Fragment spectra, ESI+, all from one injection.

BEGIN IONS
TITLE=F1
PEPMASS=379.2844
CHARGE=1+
379.283 100 C23H39O4+ (precursor)
287.237 73 C20H31O+ (loss of C3H8O3)
347.258 68 C22H35O3+ (loss of CH4O)
269.227 50 C20H29+
203.180 33 C15H23+
81.071 31 C6H9+
95.086 30 C7H11+
133.101 28 C10H13+
121.102 26 C9H13+
119.086 25 C9H11+
107.086 23 C8H11+
93.070 23 C7H9+
105.070 22 C8H9+
185.133 21 C14H17+
171.117 20 C13H15+
147.117 19 C11H15+
189.164 19 C14H21+
131.086 19 C10H11+
135.117 17 C10H15+
91.055 16 C7H7+
175.148 15 C13H19+
145.101 15 C11H13+
245.227 15 C18H29+
109.102 14 C8H13+
177.128 14 C12H17O+
161.133 13 C12H17+
135.081 13 C9H11O+
157.101 13 C12H13+
END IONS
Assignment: Probably MG 20:4, C23H38O4, as [M+H]+. Estimated probability 0.81. Retention 10.0 min.

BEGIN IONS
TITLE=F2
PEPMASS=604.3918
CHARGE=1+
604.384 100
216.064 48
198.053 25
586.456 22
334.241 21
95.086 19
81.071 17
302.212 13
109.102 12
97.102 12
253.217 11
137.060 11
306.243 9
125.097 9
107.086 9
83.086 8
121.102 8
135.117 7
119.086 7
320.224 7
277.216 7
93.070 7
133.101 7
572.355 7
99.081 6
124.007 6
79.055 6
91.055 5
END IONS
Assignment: Small ions: 135.117 C10H15+, 133.101 C10H13+, 125.097 C8H13O+, 121.102 C9H13+, 119.086 C9H11+, 109.102 C8H13+, 107.086 C8H11+, 99.081 C6H11O+, 97.102 C7H13+, 95.086 C7H11+, 93.070 C7H9+, 91.055 C7H7+, 83.086 C6H11+, 81.071 C6H9+, 79.055 C6H7+. Retention 10.0 min.

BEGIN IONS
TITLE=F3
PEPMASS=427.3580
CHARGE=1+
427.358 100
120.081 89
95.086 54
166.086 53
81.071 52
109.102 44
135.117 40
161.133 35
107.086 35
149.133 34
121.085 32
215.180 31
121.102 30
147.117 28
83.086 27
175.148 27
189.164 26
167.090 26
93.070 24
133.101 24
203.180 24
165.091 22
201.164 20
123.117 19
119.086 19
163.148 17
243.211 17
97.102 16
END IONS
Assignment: Small ions: 163.148 C12H19+, 161.133 C12H17+, 149.133 C11H17+, 147.117 C11H15+, 135.117 C10H15+, 133.101 C10H13+, 123.117 C9H15+, 121.102 C9H13+, 120.081 C8H10N+, 119.086 C9H11+, 109.102 C8H13+, 107.086 C8H11+, 97.102 C7H13+, 95.086 C7H11+, 93.070 C7H9+, 83.086 C6H11+, 81.071 C6H9+. Possible markers: 120.081 (phenylalanine immonium). Retention 10.0 min.

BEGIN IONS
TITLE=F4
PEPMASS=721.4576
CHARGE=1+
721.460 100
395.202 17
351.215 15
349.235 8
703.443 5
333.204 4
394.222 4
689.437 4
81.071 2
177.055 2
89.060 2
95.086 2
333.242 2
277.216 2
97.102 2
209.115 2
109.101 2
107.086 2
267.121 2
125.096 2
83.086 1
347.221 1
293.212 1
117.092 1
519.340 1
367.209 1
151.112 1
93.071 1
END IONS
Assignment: Small ions: 125.096 C8H13O+, 117.092 C6H13O2+, 109.101 C8H13+, 107.086 C8H11+, 97.102 C7H13+, 95.086 C7H11+, 93.071 C7H9+, 89.060 C4H9O2+, 83.086 C6H11+, 81.071 C6H9+. Retention 10.0 min.

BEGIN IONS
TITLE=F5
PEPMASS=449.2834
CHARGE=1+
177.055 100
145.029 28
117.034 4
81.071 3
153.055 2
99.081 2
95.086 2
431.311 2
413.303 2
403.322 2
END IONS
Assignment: Formula candidates: C25H41N2O3S+ (86% of fragment height). Retention 10.1 min.

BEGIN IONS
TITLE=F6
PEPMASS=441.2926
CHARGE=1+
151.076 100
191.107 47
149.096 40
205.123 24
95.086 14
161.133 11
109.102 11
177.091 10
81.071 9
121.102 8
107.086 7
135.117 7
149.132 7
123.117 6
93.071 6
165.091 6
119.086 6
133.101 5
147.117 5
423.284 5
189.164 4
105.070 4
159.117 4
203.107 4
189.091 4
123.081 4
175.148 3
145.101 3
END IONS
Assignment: Small ions: 161.133 C12H17+, 149.132 C11H17+, 149.096 C10H13O+, 147.117 C11H15+, 135.117 C10H15+, 133.101 C10H13+, 123.117 C9H15+, 121.102 C9H13+, 119.086 C9H11+, 109.102 C8H13+, 107.086 C8H11+, 95.086 C7H11+, 93.071 C7H9+, 81.071 C6H9+. Formula candidates: C28H42O2P+ (100% of fragment height). Retention 10.1 min.

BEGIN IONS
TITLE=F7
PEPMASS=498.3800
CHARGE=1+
463.342 100 C28H47O5+ (loss of H2O + NH3)
445.332 51 C28H45O4+ (loss of 2 H2O + NH3)
125.096 49 C8H13O+
97.102 48 C7H13+
95.086 38 C7H11+
81.071 35 C6H9+
431.316 31 C27H43O4+ (loss of CH9NO2)
135.044 28 C8H7O2+
107.086 28 C8H11+
413.305 25 C27H41O3+ (loss of CH11NO3)
83.086 22 C6H11+
109.102 20 C8H13+
93.071 20 C7H9+
189.112 17 C9H17O4+
121.101 16 C9H13+
79.055 15 C6H7+
133.101 15 C10H13+
147.117 14 C11H15+
165.128 14 C11H17O+
99.081 13 C6H11O+
135.117 13 C10H15+
293.211 13 C18H29O3+
119.086 12 C9H11+
105.070 12 C8H9+
315.232 11
135.081 11 C9H11O+
109.065 10 C7H9O+
131.086 10 C10H11+
END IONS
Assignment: Ion formula probably C28H52NO6+. Estimated probability 0.80. Retention 10.1 min.

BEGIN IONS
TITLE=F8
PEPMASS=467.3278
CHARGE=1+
188.071 100 C11H10NO2+
159.092 35 C10H11N2+
205.097 30 C11H13N2O2+
146.060 18 C9H8NO+
130.065 6 C9H8N+
421.322 6 C28H41N2O+ (loss of CH2O2)
132.081 4 C9H10N+
144.081 3
467.329 3 C29H43N2O3+ (precursor)
81.071 3
95.086 2
187.087 2
170.060 2
END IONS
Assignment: A weak lead: FA 18:2 amide of tryptophan, C29H42N2O3, [M+H]+. Estimated probability 0.69. Retention 10.1 min.

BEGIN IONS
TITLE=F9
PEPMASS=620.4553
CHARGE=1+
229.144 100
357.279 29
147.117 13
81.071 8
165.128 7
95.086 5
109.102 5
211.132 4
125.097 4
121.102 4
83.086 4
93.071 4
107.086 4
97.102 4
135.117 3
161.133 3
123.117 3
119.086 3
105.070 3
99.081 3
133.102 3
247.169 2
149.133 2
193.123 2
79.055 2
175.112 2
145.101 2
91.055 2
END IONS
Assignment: Small ions: 147.117 C11H15+, 95.086 C7H11+, 81.071 C6H9+. Formula candidates: C36H62NO7+ (100% of fragment height). Retention 10.2 min.

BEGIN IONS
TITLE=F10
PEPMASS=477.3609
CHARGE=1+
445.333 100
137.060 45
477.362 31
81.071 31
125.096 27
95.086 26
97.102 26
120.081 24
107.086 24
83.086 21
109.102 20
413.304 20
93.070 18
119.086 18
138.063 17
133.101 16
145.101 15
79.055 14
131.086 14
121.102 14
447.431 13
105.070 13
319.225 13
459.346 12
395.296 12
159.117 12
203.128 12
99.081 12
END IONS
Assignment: Small ions: 159.117 C12H15+, 145.101 C11H13+, 133.101 C10H13+, 131.086 C10H11+, 125.096 C8H13O+, 121.102 C9H13+, 120.081 C8H10N+, 119.086 C9H11+, 109.102 C8H13+, 107.086 C8H11+, 105.070 C8H9+, 99.081 C6H11O+, 97.102 C7H13+, 95.086 C7H11+, 93.070 C7H9+, 83.086 C6H11+, 81.071 C6H9+, 79.055 C6H7+. Possible markers: 120.081 (phenylalanine immonium). Retention 10.2 min.

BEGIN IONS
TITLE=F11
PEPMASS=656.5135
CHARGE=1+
277.217 100 C18H29O2+
81.071 52 C6H9+
95.086 42 C7H11+
93.071 34 C7H9+
109.102 33 C8H13+
125.096 32 C8H13O+
107.086 31 C8H11+
121.102 30 C9H13+
151.112 28 C10H15O+
99.081 26 C6H11O+
147.117 26 C11H15+
97.102 25 C7H13+
135.117 25 C10H15+
161.133 25 C12H17+
173.118 24 C9H17O3+
149.133 23 C11H17+
79.055 22 C6H7+
259.206 21 C18H27O+
291.232 20 C19H31O2+
83.086 20 C6H11+
133.101 20 C10H13+
295.227 20 C18H31O3+
203.128 20 C10H19O4+
105.070 19 C8H9+
163.112 18 C11H15O+
119.086 18 C9H11+
309.242 17 C19H33O3+
195.138 17 C12H19O2+
END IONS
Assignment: Ion formula probably C37H70NO8+. This scan alone may not settle the call. Estimated probability 0.61. Retention 10.2 min.

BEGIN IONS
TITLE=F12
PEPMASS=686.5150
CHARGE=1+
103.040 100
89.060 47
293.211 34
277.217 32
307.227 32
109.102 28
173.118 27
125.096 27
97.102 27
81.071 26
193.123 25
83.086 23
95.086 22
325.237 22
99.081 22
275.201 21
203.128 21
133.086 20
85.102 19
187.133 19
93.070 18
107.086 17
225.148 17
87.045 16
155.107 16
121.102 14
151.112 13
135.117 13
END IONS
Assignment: Small ions: 173.118 C9H17O3+, 151.112 C10H15O+, 135.117 C10H15+, 133.086 C6H13O3+, 125.096 C8H13O+, 121.102 C9H13+, 109.102 C8H13+, 107.086 C8H11+, 103.040 C4H7O3+, 99.081 C6H11O+, 97.102 C7H13+, 95.086 C7H11+, 93.070 C7H9+, 89.060 C4H9O2+, 87.045 C4H7O2+, 85.102 C6H13+, 83.086 C6H11+, 81.071 C6H9+. Possible markers: 133.086 (polyethylene glycol unit), 89.060 (polyethylene glycol unit). Retention 10.2 min.

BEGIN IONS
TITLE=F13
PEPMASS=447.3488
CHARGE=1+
447.349 100 C28H47O4+ (precursor)
195.065 15 C10H11O4+
223.097 13 C12H15O4+
237.112 12 C13H17O4+
209.081 11 C11H13O4+
251.128 10 C14H19O4+
265.144 6 C15H21O4+
181.050 5 C9H9O4+
293.175 3 C17H25O4+
321.206 3 C19H29O4+
307.191 2 C18H27O4+
279.159 2 C16H23O4+
335.222 2 C20H31O4+
165.091 2 C10H13O2+
166.095 1
391.285 1 C24H39O4+ (loss of C4H8)
85.102 1 C6H13+
363.253 1 C22H35O4+ (loss of C6H12)
377.269 1 C23H37O4+ (loss of C5H10)
349.238 1 C21H33O4+ (loss of C7H14)
99.008 1 C4H3O3+
183.066 1 C9H11O4+
177.091 1
191.107 1
95.086 1
END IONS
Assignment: Ion formula probably C28H47O4+. Estimated probability 0.75. Retention 10.3 min.

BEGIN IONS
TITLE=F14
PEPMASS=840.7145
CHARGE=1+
85.102 100 C6H13+
117.091 39 C6H13O2+
341.342 23 C22H45O2+
283.300 20 C19H39O+
97.102 19 C7H13+
99.117 15 C7H15+
225.258 12 C16H33+
83.086 11 C6H11+
111.117 11 C8H15+
113.133 8 C8H17+
175.133 7 C9H19O3+
141.164 6 C10H21+
155.180 6 C11H23+
127.148 6 C9H19+
101.097 6 C6H13O+
125.133 5 C9H17+
169.195 5 C12H25+
233.175 3
115.076 3
99.081 3
81.071 2
241.253 2
399.384 2
END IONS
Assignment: Likely formula C46H94O11 ([M+NH4]+, ion C46H98NO11+). Estimated probability 0.89. Retention 10.6 min.
Structure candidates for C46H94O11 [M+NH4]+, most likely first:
- CCCCCCCCCCCCCCCCOCC(C)OCC(C)OCC(C)OCC(C)OCC(C)OCC(C)OCC(C)OCC(C)OCC(C)OCC(C)O (in silico), p=20%
- something else, p=80%

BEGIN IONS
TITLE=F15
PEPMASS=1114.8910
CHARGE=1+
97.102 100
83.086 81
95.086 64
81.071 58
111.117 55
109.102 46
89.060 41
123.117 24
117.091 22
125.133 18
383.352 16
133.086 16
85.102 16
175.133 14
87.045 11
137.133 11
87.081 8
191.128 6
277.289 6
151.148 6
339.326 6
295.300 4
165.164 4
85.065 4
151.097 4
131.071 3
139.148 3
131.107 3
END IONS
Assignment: Small ions: 151.148 C11H19+, 137.133 C10H17+, 133.086 C6H13O3+, 125.133 C9H17+, 123.117 C9H15+, 117.091 C6H13O2+, 111.117 C8H15+, 109.102 C8H13+, 97.102 C7H13+, 95.086 C7H11+, 89.060 C4H9O2+, 87.081 C5H11O+, 87.045 C4H7O2+, 85.102 C6H13+, 83.086 C6H11+, 81.071 C6H9+. Possible markers: 133.086 (polyethylene glycol unit), 89.060 (polyethylene glycol unit). Retention 10.7 min.

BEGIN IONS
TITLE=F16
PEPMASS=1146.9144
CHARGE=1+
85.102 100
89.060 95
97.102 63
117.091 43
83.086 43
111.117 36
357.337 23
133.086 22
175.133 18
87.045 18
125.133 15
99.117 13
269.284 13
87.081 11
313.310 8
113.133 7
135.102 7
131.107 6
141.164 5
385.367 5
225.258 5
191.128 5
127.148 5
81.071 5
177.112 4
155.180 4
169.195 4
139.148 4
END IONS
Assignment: Small ions: 141.164 C10H21+, 135.102 C6H15O3+, 133.086 C6H13O3+, 131.107 C7H15O2+, 125.133 C9H17+, 117.091 C6H13O2+, 113.133 C8H17+, 111.117 C8H15+, 99.117 C7H15+, 97.102 C7H13+, 89.060 C4H9O2+, 87.081 C5H11O+, 87.045 C4H7O2+, 85.102 C6H13+, 83.086 C6H11+. Possible markers: 133.086 (polyethylene glycol unit), 89.060 (polyethylene glycol unit). Retention 11.0 min.

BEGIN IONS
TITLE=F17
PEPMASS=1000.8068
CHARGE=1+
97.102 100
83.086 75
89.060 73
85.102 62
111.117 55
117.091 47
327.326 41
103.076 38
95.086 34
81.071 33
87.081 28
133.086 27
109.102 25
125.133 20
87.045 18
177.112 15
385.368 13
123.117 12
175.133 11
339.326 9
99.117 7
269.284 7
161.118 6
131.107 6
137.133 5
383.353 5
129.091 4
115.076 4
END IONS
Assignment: Small ions: 161.118 C8H17O3+, 137.133 C10H17+, 133.086 C6H13O3+, 131.107 C7H15O2+, 125.133 C9H17+, 123.117 C9H15+, 117.091 C6H13O2+, 111.117 C8H15+, 109.102 C8H13+, 103.076 C5H11O2+, 99.117 C7H15+, 97.102 C7H13+, 95.086 C7H11+, 89.060 C4H9O2+, 87.081 C5H11O+, 87.045 C4H7O2+, 85.102 C6H13+, 83.086 C6H11+, 81.071 C6H9+. Possible markers: 133.086 (polyethylene glycol unit), 89.060 (polyethylene glycol unit). Retention 11.6 min.

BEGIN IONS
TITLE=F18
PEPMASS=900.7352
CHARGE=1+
89.060 100
85.102 33 C6H13+
313.310 19 C20H41O2+
131.107 18 C7H15O2+
97.102 12 C7H13+
117.091 10 C6H13O2+
177.112 9
83.086 8 C6H11+
87.045 7 C4H7O2+
111.117 7 C8H15+
285.279 5 C18H37O2+
343.321 5 C21H43O3+
175.133 4 C9H19O3+
99.117 4 C7H15+
133.086 4
87.081 3
357.337 3
125.133 2
113.133 2
235.154 2
129.091 2
END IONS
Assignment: Likely formula C48H98O13 ([M+NH4]+, ion C48H102NO13+). Class: Organooxygen compounds. Estimated probability 0.80. Retention 12.0 min.

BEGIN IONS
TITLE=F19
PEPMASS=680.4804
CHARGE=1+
495.266 100 C30H40O4P+
439.204 56 C26H32O4P+
551.329 50 C34H48O4P+
607.391 50 C38H56O4P+ (loss of C4H11N)
663.454 33 C42H64O4P+ (loss of NH3)
383.141 29 C22H24O4P+
327.078 12 C18H16O4P+
85.102 8 C6H13+
103.076 6
355.357 6
97.102 6 C7H13+
87.081 5 C5H11O+
83.086 4
111.117 4
117.091 3
413.399 2
END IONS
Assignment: [M+NH4]+ of C42H63O4P, probably Tris(2,4-di-tert-butylphenyl)phosphate, CC(C)(C)c1ccc(OP(=O)(Oc2ccc(C(C)(C)C)cc2C(C)(C)C)Oc2ccc(C(C)(C)C)cc2C(C)(C)C)c(C(C)(C)C)c1. Class: Organic phosphoric acids and derivatives. Estimated probability 0.83. Retention 12.8 min.
Structure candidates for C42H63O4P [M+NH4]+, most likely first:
- Tris(2,4-di-tert-butylphenyl)phosphate, CC(C)(C)c1ccc(OP(=O)(Oc2ccc(C(C)(C)C)cc2C(C)(C)C)Oc2ccc(C(C)(C)C)cc2C(C)(C)C)c(C(C)(C)C)c1, p=83%
- something else, p=17%

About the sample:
Sample origin: Mus musculus
Instrument: Q Exactive
Preparation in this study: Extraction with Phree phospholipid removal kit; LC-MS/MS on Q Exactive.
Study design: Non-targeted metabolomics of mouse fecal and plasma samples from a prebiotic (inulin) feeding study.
This injection: extract: Phree phospholipid removal kit; treatment: inulin prebiotic; material: feces
Project: Plasma and Fecal Samples
Keywords: metabolomics, plasma
